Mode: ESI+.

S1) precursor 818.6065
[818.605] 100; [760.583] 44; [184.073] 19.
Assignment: Ion formula probably C48H85NO7P+. This scan alone may not settle the call. RT 406 s.

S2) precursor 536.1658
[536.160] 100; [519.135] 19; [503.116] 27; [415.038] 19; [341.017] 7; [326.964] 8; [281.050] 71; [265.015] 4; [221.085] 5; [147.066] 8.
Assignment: Reads as siloxane background ion. Estimated probability 0.95. RT 414 s.

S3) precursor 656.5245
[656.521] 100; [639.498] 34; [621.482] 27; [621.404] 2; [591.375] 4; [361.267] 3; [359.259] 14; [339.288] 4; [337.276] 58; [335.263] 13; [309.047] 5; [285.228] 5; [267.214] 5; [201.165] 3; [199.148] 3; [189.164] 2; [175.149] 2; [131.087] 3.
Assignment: The ion is C41H70NO5+. Class: Glycerolipids. This scan alone may not settle the call. Estimated probability 0.98. RT 415 s.
Assigned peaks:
- 656.521 = precursor
- 639.498 = C41H67O5+ (NH3 lost)
- 359.259 = C23H35O3+
- 339.288 = C21H39O3+
- 337.276 = C24H35N+•
- 199.148 = C15H19+

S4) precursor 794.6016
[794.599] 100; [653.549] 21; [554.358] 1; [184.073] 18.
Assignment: Ion C46H85NO7P+, likely [M+H]+ of C46H84NO7P; structure open. Estimated probability 0.82. RT 428 s.
Assigned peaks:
- 794.599 = precursor
- 184.073 = C5H15NO4P+

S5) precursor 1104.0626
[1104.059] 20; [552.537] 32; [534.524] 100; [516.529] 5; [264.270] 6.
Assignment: Ion formula probably C70H139N2O6+. Some main peaks are unassigned, so the spectrum may be mixed. RT 434 s.

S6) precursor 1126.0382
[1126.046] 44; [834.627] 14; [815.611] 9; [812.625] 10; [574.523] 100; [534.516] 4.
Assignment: Ion formula probably C70H138N2NaO6+. This ion alone may not settle the call. Some main peaks are unassigned, so the spectrum may be mixed. RT 434 s.

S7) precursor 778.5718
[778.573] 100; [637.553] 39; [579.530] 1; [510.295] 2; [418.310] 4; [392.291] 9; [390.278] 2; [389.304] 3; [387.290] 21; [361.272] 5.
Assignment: A weak lead: PE O-40:6, C45H80NO7P, [M+H]+. Estimated probability 0.55. RT 440 s.
Assigned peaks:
- 778.573 = precursor
- 637.553 = C43H73O3+
- 510.295 = C27H45NO6P+
- 392.291 = C20H43NO4P+
- 389.304 = C25H41O3+
- 387.290 = C25H39O3+
- 361.272 = C23H37O3+

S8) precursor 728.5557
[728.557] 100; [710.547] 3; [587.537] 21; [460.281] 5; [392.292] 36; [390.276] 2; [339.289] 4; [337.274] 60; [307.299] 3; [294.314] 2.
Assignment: A weak lead: PE O-36:3, C41H78NO7P, [M+H]+. Estimated probability 0.52. RT 442 s.
Assigned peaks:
- 728.557 = precursor
- 710.547 = C41H77NO6P+ (H2O lost)
- 587.537 = C39H71O3+
- 460.281 = C23H43NO6P+
- 339.289 = C21H39O3+
- 337.274 = C21H37O3+
- 307.299 = C21H39O+

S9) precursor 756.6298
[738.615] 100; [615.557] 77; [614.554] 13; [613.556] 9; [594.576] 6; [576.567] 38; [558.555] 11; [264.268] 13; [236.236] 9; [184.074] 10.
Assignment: The ion is C44H86NO8+. Estimated probability 1.00. RT 445 s.
Assigned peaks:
- 615.557 = C37H75O6+
- 613.556 = C41H73O3+
- 576.567 = C38H74NO2+
- 264.268 = C18H34N+
- 236.236 = C16H30N+

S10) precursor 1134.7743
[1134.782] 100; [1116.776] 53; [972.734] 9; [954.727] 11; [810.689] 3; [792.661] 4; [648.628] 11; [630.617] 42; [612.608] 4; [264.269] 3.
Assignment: Ion C60H112NO18+, likely [M+H]+ of C60H111NO18; structure open. Estimated probability 0.98. RT 452 s.
Possible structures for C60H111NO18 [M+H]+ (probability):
- CCCCCCCCCC=CCCC=CC(O)C(COC1OC(CO)C(OC2OC(CO)C(OC3OC(CO)C(O)C(O)C3O)C(O)C2O)C(O)C1O)NC(=O)CCCCCCCCCCCCCCCCCCCCCCC: 0.13
- CCCCCCCCCCCCCCCCCCCCCCCCCCCCCC=CCCC=CC(O)C(COC1OC(CO)C(OC2OC(CO)C(OC3OC(CO)C(O)C(O)C3O)C(O)C2O)C(O)C1O)NC(=O)CCC: 0.09
- CCCC=CCCC=CC(O)C(COC1OC(CO)C(OC2OC(CO)C(OC3OC(CO)C(O)C(O)C3O)C(O)C2O)C(O)C1O)NC(=O)CCCCCCCCCCCCCCCCCCCCCCCCCCCCC: 0.05
- iGb3Cer d18:1/24:1, CCCCCCCCC=CCCCCCCCCCCCCCC(=O)NC(COC1OC(CO)C(OC2OC(CO)C(O)C(OC3OC(CO)C(O)C(O)C3O)C2O)C(O)C1O)C(O)C=CCCCCCCCCCCCCC: 0.04
- CCCCCCCCCCCCCCCCCCCCCCCCCCCCC=CCCC=CC(O)C(COC1OC(CO)C(OC2OC(CO)C(OC3OC(CO)C(O)C(O)C3O)C(O)C2O)C(O)C1O)NC(=O)CCCC: 0.04
- none of these: 0.65
Assigned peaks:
- 1134.782 = precursor
- 1116.776 = C60H110NO17+ (H2O lost)
- 972.734 = C54H102NO13+
- 954.727 = C54H100NO12+
- 648.628 = C42H82NO3+
- 630.617 = C42H80NO2+
- 264.269 = C18H34N+

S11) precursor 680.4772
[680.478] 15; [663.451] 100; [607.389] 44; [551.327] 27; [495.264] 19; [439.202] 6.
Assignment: Likely Tris(2,4-di-tert-butylphenyl)phosphate, CC(C)(C)c1ccc(OP(=O)(Oc2ccc(C(C)(C)C)cc2C(C)(C)C)Oc2ccc(C(C)(C)C)cc2C(C)(C)C)c(C(C)(C)C)c1 (C42H63O4P, [M+NH4]+). Class: Organic phosphoric acids and derivatives. Estimated probability 0.73. RT 458 s.
Possible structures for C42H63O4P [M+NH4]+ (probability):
- Tris(2,4-di-tert-butylphenyl)phosphate, CC(C)(C)c1ccc(OP(=O)(Oc2ccc(C(C)(C)C)cc2C(C)(C)C)Oc2ccc(C(C)(C)C)cc2C(C)(C)C)c(C(C)(C)C)c1: 0.73
- tris(3,5-ditert-butylphenyl) phosphate, CC(C)(C)c1cc(OP(=O)(Oc2cc(C(C)(C)C)cc(C(C)(C)C)c2)Oc2cc(C(C)(C)C)cc(C(C)(C)C)c2)cc(C(C)(C)C)c1: 0.04
- none of these: 0.23
Assigned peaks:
- 680.478 = precursor
- 663.451 = C42H64O4P+ (NH3 lost)
- 607.389 = C38H56O4P+ (C4H11N lost)
- 551.327 = C34H48O4P+
- 495.264 = C30H40O4P+
- 439.202 = C26H32O4P+

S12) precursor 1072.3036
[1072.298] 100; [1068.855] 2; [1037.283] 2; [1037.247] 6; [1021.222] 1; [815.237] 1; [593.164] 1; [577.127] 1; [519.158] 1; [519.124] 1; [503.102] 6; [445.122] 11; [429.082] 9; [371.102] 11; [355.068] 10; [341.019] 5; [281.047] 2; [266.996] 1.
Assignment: Reads as siloxane background ion. Estimated probability 0.95. RT 462 s.

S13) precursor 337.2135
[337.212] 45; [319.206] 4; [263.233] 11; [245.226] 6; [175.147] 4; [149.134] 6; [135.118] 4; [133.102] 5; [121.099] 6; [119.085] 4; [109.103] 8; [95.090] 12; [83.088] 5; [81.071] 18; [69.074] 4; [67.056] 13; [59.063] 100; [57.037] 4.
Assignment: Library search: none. Formula: undetermined. Low-mass fragments fit 133.102 C10H13+, 81.071 C6H9+. RT 462 s.

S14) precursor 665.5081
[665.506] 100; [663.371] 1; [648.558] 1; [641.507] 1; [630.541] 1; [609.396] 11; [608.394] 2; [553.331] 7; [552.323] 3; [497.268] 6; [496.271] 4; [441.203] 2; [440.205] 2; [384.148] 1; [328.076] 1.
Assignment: The ion is C41H70NaO5+. This ion alone may not settle the call. RT 463 s.

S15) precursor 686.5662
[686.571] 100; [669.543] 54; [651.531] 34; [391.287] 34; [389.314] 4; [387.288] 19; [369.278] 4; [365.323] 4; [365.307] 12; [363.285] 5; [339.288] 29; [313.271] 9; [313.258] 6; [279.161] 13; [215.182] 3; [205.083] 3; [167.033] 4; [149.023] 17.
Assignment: Ion formula probably C43H76NO5+. Estimated probability 0.83. RT 466 s.
Assigned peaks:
- 686.571 = precursor
- 669.543 = C43H73O5+ (NH3 lost)
- 651.531 = C43H71O4+ (H2O + NH3 lost)
- 387.288 = C25H39O3+
- 369.278 = C25H37O2+
- 365.307 = C26H39N+•
- 339.288 = C21H39O3+
- 313.271 = C19H37O3+
- 279.161 = C19H21NO+•
- 167.033 = C8H7O4+
- 149.023 = C8H5O3+

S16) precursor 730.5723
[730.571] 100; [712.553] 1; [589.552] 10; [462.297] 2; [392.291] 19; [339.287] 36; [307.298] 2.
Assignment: A weak lead: PE O-36:2, C41H80NO7P, [M+H]+. Estimated probability 0.55. RT 468 s.
Assigned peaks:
- 730.571 = precursor
- 589.552 = C39H73O3+
- 462.297 = C23H45NO6P+
- 392.291 = C20H43NO4P+
- 339.287 = C21H39O3+
- 307.298 = C21H39O+

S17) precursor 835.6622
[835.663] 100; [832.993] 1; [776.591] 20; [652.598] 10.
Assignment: Probably SM 42:2;O2, C47H93N2O6P, as [M+Na]+. Estimated probability 0.82. RT 471 s.
Assigned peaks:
- 835.663 = precursor
- 776.591 = C44H84NNaO6P+ (C3H9N lost)

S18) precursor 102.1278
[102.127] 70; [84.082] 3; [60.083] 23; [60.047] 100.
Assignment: Ion formula probably C6H16N+. RT 477 s.

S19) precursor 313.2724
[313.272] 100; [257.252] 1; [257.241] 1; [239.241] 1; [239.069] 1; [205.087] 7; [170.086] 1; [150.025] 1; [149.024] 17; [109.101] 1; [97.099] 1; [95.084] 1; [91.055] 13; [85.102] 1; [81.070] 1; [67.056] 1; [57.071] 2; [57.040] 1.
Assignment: The ion is C19H37O3+. May be an in-source fragment. RT 478 s.

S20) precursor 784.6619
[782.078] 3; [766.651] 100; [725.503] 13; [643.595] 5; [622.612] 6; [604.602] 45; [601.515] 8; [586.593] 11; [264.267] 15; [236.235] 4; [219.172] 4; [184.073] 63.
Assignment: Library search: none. Formula: undetermined. Neutral losses: H2O to 766.651, C6H12O6 to 604.602. RT 479 s.

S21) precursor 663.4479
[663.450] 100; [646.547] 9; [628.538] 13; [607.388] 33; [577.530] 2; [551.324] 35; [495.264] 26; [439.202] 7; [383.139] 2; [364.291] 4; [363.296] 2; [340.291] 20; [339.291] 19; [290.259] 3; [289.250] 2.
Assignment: Tentatively Tris(2,4-di-tert-butylphenyl)phosphate, CC(C)(C)c1ccc(OP(=O)(Oc2ccc(C(C)(C)C)cc2C(C)(C)C)Oc2ccc(C(C)(C)C)cc2C(C)(C)C)c(C(C)(C)C)c1 (C42H63O4P, [M+H]+). Estimated probability 0.63. RT 481 s.
Possible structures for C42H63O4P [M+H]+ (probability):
- Tris(2,4-di-tert-butylphenyl)phosphate, CC(C)(C)c1ccc(OP(=O)(Oc2ccc(C(C)(C)C)cc2C(C)(C)C)Oc2ccc(C(C)(C)C)cc2C(C)(C)C)c(C(C)(C)C)c1: 0.63
- none of these: 0.37
Assigned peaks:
- 663.450 = precursor
- 607.388 = C38H56O4P+ (C4H8 lost)
- 551.324 = C34H48O4P+
- 495.264 = C30H40O4P+
- 439.202 = C26H32O4P+
- 383.139 = C22H24O4P+

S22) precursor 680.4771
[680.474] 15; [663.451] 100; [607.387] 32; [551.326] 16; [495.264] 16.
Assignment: Likely Tris(2,4-di-tert-butylphenyl)phosphate, CC(C)(C)c1ccc(OP(=O)(Oc2ccc(C(C)(C)C)cc2C(C)(C)C)Oc2ccc(C(C)(C)C)cc2C(C)(C)C)c(C(C)(C)C)c1 (C42H63O4P, [M+NH4]+). Estimated probability 0.73. RT 481 s.
Possible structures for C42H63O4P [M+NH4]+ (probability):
- Tris(2,4-di-tert-butylphenyl)phosphate, CC(C)(C)c1ccc(OP(=O)(Oc2ccc(C(C)(C)C)cc2C(C)(C)C)Oc2ccc(C(C)(C)C)cc2C(C)(C)C)c(C(C)(C)C)c1: 0.73
- tris(3,5-ditert-butylphenyl) phosphate, CC(C)(C)c1cc(OP(=O)(Oc2cc(C(C)(C)C)cc(C(C)(C)C)c2)Oc2cc(C(C)(C)C)cc(C(C)(C)C)c2)cc(C(C)(C)C)c1: 0.04
- none of these: 0.23
Assigned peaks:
- 680.474 = precursor
- 663.451 = C42H64O4P+ (NH3 lost)
- 607.387 = C38H56O4P+ (C4H11N lost)
- 551.326 = C34H48O4P+
- 495.264 = C30H40O4P+

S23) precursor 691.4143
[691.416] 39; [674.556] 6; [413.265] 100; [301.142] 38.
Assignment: Ion formula probably C40H60NaO8+. Estimated probability 0.65. RT 481 s.

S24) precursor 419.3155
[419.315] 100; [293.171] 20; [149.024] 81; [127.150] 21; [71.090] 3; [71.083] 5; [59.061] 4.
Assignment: Ion formula probably C26H43O4+. This ion alone may not settle the call. Estimated probability 0.68. RT 485 s.
Assigned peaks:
- 419.315 = precursor
- 149.024 = C8H5O3+

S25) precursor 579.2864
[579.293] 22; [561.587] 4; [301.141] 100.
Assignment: Ion formula probably C32H44NaO8+. Estimated probability 0.76. RT 488 s.
Assigned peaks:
- 579.293 = precursor
- 301.141 = C16H22NaO4+

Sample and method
Species: Homo sapiens
Study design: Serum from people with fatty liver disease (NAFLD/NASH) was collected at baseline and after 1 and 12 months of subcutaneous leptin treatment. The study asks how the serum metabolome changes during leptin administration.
Sample metadata: clinical group: fatty liver disease (NAFLD); material: serum; treatment: subcutaneous leptin; method: positive mode QTOF; time: 12 months
Study: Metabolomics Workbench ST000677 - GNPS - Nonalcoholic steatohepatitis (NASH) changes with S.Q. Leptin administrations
